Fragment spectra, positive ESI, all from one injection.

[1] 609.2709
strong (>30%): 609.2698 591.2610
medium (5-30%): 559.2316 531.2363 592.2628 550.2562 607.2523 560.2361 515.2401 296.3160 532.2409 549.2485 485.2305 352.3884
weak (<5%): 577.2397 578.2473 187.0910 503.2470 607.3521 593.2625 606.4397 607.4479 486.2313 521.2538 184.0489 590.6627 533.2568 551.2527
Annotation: Best ion formula, uncertain: C34H41O10+. RT 6.0 min.

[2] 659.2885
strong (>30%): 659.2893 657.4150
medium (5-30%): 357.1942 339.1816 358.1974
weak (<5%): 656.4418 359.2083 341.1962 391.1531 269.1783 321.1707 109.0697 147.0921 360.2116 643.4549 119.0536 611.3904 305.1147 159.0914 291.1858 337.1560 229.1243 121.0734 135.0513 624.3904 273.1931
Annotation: Unassigned. RT 6.1 min.

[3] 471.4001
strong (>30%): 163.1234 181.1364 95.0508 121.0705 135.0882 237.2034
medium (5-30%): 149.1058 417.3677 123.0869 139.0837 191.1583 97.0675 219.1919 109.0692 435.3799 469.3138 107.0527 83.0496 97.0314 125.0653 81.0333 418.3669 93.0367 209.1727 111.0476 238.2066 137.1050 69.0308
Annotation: Precursor loses 3 H2O to 417.3677. Fragments with one fitting formula: 163.1234 C10H15N2+, 83.0496 C5H7O+, 81.0333 C5H5O+. RT 6.3 min.

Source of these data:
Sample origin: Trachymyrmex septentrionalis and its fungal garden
Mass spectrometer: impact HD
Sample: material: fungus garden; extract: dichloromethane:methanol 2:1; latitude and longitude as deposited: 34.93 N, 79.35 W
Title: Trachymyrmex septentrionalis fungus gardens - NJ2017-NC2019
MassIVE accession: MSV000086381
